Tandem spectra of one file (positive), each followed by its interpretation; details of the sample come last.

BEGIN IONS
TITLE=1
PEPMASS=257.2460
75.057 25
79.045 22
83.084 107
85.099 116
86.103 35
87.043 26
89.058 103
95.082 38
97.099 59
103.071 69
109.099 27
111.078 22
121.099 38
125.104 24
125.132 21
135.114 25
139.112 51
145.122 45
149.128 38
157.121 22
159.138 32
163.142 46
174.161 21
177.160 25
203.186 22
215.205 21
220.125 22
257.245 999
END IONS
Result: Ion formula probably C16H33O2+. A better scan would help confirm this. Observed at 7.6 min.

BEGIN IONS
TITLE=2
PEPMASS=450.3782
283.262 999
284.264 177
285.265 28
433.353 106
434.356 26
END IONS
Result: Ion formula C24H52NO6+; adduct and structure open. Much of the strong signal is not assigned to this ion. Observed at 7.6 min.

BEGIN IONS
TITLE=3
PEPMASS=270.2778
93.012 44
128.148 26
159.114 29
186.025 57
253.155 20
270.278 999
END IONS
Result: Ion formula probably C17H36NO+. A better scan would help confirm this. Observed at 7.6 min.

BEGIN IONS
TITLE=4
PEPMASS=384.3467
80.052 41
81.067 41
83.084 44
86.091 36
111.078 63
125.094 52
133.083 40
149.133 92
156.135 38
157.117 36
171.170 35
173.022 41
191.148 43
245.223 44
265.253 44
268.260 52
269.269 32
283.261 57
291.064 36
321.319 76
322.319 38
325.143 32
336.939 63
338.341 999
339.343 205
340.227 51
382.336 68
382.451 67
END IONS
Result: C23H46NO3+; most likely C23H45NO3 as [M+H]+. No structure assigned. (p = 0.81). Observed at 7.7 min.
Possible structures for C23H45NO3 [M+H]+ (probability): 0.14 2-amino-8-oxotricosanoic acid, CCCCCCCCCCCCCCCC(=O)CCCCCC(N)C(=O)O; 0.86 other
Assigned peaks: 149.133: C11H17+; 265.253: C18H33O+; 283.261: C18H35O2+; 338.341: C22H44NO+ (CH2O2 lost)

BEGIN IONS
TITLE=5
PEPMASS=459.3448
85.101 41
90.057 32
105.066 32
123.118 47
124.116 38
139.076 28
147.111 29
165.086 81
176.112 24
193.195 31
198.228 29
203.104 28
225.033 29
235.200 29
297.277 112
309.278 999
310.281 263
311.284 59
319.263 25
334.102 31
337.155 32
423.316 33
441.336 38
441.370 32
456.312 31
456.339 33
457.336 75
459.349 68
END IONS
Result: Ion formula C29H47O4+; adduct and structure open. A better scan would help confirm this. (p = 0.95). Observed at 7.7 min.
Assigned peaks: 85.101: C6H13+; 123.118: C9H15+; 297.277: C19H37O2+; 309.278: C20H37O2+; 459.349: C29H47O4+ (precursor)

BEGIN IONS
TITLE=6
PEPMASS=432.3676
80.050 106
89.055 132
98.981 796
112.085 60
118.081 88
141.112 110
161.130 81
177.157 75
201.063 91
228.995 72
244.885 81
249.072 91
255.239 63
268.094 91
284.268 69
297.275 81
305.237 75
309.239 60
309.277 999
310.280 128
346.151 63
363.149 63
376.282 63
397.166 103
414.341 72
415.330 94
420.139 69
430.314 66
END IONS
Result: Ion formula probably C24H50NO5+. Much of the strong signal is not assigned to this ion. Observed at 7.8 min.

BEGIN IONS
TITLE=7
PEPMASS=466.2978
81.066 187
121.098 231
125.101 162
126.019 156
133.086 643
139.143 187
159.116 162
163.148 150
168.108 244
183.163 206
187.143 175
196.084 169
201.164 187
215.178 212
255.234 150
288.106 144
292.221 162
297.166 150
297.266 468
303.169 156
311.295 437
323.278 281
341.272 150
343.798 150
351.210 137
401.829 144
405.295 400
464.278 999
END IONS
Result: Ion formula probably C26H44NO4S+. A better scan would help confirm this. Observed at 7.9 min.

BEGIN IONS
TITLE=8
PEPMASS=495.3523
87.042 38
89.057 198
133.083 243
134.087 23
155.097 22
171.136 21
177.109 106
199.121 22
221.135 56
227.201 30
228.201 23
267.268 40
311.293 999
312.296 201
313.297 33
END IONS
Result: Ion formula probably C24H52N2O6P+. A better scan would help confirm this. (p = 0.73). Observed at 7.9 min.
Assigned peaks: 311.293: C20H39O2+

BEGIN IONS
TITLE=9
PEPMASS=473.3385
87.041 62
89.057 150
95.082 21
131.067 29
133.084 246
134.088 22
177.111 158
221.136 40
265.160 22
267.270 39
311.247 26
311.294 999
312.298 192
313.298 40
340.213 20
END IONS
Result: Ion formula probably C28H45N2O4+. A better scan would help confirm this. (p = 0.73). Observed at 7.9 min.
Assigned peaks: 311.294: C20H39O2+

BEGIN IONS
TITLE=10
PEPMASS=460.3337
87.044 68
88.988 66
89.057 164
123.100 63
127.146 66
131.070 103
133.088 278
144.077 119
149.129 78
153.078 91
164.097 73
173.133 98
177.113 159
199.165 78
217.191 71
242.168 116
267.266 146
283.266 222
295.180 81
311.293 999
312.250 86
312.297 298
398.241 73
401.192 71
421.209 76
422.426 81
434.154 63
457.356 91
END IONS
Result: Low-mass fragments fit 87.044 C4H7O2+. Formula: undetermined. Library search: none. Observed at 7.9 min.

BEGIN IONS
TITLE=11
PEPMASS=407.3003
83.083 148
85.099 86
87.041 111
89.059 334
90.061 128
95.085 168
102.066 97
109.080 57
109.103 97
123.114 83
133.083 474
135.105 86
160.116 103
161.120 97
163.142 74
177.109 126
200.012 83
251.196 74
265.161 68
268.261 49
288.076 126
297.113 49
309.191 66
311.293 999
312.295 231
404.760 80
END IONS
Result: Ion formula probably C21H43O7+. (p = 0.69). Observed at 8.0 min.
Possible structures for C21H42O7 [M+H]+ (probability): 0.20 9-(1,4,7,10,13,16-hexaoxacyclooctadec-2-yl)nonan-1-ol, OCCCCCCCCCC1COCCOCCOCCOCCOCCO1; 0.07 2-(octoxymethyl)-1,4,7,10,13,16-hexaoxacyclooctadecane, CCCCCCCCOCC1COCCOCCOCCOCCOCCO1; 0.03 CCCCCCCCOCCOCC1COCCOCCOCCOCCO1; 0.70 other
Assigned peaks: 89.059: C4H9O2+; 95.085: C7H11+; 309.191: C14H29O7+ (C7H14 lost); 311.293: C20H39O2+ (CH4O5 lost)

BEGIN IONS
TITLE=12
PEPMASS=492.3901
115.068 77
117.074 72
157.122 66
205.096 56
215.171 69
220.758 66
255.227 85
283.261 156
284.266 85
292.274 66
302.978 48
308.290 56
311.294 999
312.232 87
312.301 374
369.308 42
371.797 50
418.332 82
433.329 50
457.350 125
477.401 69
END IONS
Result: Likely 2-[2-[2-(2-octadecanoyloxyethoxy)ethoxy]ethoxy]acetic acid, CCCCCCCCCCCCCCCCCC(=O)OCCOCCOCCOCC(=O)O or a close isomer (C26H50O7, [M+NH4]+). A better scan would help confirm this. (p = 0.73). Observed at 8.0 min.
Possible structures for C26H50O7 [M+NH4]+ (probability): 0.73 2-[2-[2-(2-octadecanoyloxyethoxy)ethoxy]ethoxy]acetic acid, CCCCCCCCCCCCCCCCCC(=O)OCCOCCOCCOCC(=O)O; 0.27 other
Assigned peaks: 157.122: C9H17O2+; 283.261: C18H35O2+; 311.294: C20H39O2+; 457.350: C26H49O6+ (H2O + NH3 lost)

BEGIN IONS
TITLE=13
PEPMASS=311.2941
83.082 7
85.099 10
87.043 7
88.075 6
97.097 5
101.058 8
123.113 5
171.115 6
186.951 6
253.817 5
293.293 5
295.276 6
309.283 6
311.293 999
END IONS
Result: C20H39O2+; most likely C20H38O2 as [M+H]+. No structure assigned. Observed at 8.1 min.

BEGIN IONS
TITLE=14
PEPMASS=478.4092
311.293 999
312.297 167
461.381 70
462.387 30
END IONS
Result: Ion formula C26H56NO6+; adduct and structure open. Much of the strong signal is not assigned to this ion. Observed at 8.2 min.

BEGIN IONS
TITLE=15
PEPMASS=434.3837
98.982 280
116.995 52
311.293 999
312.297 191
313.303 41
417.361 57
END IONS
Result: Ion formula C24H52NO5+; adduct and structure open. Much of the strong signal is not assigned to this ion. Observed at 8.2 min.

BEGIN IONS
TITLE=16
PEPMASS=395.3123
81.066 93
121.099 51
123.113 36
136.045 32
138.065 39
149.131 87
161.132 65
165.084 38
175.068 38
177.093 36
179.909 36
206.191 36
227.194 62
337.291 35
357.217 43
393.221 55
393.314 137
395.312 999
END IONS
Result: Ion formula probably C22H44NaO4+. This ion alone may not settle the call. Observed at 8.2 min.

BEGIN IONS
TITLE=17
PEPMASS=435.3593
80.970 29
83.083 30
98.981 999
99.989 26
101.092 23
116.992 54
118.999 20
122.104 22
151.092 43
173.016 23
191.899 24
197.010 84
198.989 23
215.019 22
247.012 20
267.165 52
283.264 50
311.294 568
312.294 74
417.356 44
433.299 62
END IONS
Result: Ion formula C24H52O4P+; adduct and structure open. A better scan would help confirm this. Much of the strong signal is not assigned to this ion. Observed at 8.2 min.

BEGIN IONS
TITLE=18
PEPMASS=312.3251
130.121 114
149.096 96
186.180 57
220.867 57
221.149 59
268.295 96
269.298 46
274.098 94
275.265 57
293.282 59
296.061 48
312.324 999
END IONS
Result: Ion formula probably C20H42NO+. Observed at 8.3 min.

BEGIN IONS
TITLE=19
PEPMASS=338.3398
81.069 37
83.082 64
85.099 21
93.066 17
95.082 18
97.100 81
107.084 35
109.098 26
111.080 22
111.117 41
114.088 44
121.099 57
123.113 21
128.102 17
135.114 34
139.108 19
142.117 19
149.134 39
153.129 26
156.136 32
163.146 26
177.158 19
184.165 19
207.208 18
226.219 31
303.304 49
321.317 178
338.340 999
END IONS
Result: Ion formula C22H44NO+; adduct and structure open. A better scan would help confirm this. Observed at 8.4 min.

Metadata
Species: Homo sapiens
Instrument: maXis
Study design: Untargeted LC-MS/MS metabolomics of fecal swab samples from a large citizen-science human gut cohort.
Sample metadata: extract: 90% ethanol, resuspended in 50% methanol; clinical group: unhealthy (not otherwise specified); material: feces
Dataset: AmericanGut3K dataset
Repository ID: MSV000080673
